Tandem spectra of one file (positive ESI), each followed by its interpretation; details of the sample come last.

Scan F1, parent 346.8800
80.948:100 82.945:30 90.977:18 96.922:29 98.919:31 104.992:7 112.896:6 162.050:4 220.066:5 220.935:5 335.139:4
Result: Likely inorganic or metal-containing ion. (p = 0.80). Retention 0.3 min.

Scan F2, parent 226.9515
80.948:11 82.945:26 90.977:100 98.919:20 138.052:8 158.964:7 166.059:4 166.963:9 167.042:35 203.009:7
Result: Likely inorganic or metal-containing ion. (p = 0.65). Retention 0.3 min.

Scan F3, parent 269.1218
166.084:23[C7H13NNaO2+] 209.090:100[C8H14N2NaO3+] 269.122:75[C9H18N4NaO4+ (precursor)]
Result: C9H18N4NaO4+; most likely C9H18N4O4 as [M+Na]+. No structure assigned. Class: Carboxylic acids and derivatives. (p = 0.81). Retention 0.7 min.
Ranked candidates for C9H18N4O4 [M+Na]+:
- CCOC(=O)C(N)CCCNC(=O)N(C)N=O (in silico) (12%)
- not listed (88%)

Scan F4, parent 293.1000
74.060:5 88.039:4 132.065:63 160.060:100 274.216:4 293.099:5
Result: Fragments with one fitting formula: 160.060 C6H10NO4+, 132.065 C5H10NO3+. Retention 4.4 min.

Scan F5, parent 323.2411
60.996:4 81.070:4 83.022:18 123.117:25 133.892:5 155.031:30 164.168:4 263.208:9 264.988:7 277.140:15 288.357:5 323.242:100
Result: Fragments with one fitting formula: 123.117 C9H15+, 81.070 C6H9+. Retention 5.6 min.

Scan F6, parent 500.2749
81.070:5[C6H9+] 91.912:6 120.966:29 126.102:5 192.962:5 195.003:12[C3H9NaO6P+] 273.141:6 337.274:19[C21H37O3+] 439.221:26[C21H37NaO6P+] 457.232:100[C21H39NaO7P+] 500.274:24[C23H44NNaO7P+ (precursor)]
Result: Tentatively the lipid LPE 18:2 (C23H44NO7P, [M+Na]+). (p = 0.52). Retention 6.0 min.

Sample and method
Species: Homo sapiens
MS platform: Q Exactive
Preparation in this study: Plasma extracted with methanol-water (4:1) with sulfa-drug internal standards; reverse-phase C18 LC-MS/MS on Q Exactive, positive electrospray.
Sampling clock time: 23:15
Material: blood plasma
Method: C18 positive mode Q Exactive
Clinical group: sleep deprivation
Time: Visit1
Extract: methanol-water (4:1)
Dataset: ONR Primary - Human-Plasma
